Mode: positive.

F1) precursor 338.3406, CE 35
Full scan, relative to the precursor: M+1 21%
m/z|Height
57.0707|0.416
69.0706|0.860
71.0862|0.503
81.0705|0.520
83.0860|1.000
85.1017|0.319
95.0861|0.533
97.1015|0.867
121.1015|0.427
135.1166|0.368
C22H44NO+; most likely C22H43NO as [M+H]+. No structure assigned. (p = 0.93). Retention time: 15.3 min.
Fragment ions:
- 135.1166: C10H15+
- 121.1015: C9H13+
- 97.1015: C7H13+
- 95.0861: C7H11+
- 85.1017: C6H13+
- 83.0860: C6H11+
- 81.0705: C6H9+
- 71.0862: C5H11+
- 69.0706: C5H9+
- 57.0707: C4H9+

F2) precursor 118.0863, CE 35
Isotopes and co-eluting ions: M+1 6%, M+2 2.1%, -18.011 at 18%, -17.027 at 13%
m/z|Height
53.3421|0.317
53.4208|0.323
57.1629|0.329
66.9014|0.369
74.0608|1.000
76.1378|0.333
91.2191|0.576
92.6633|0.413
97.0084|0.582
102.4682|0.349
The ion is C5H12NO2+. Much of the strong signal is not assigned to this ion. Retention time: 15.4 min.

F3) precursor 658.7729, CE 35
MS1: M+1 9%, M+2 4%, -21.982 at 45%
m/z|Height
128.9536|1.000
Likely inorganic or metal-containing ion. (p = 0.65). Retention time: 15.4 min.

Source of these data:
Sample origin: Homo sapiens
Acquired on: Thermo Q Exactive Orbitrap
Study design: Primary NK cells from human blood and mouse spleen were profiled by metabolomics either freshly isolated or after 3 days of IL-2/IL-15 culture. The design compares naive and cytokine-activated NK cells.
Sample metadata: time: day 3; material: primary NK cells from blood; treatment: IL-2 and IL-15 stimulation
Project: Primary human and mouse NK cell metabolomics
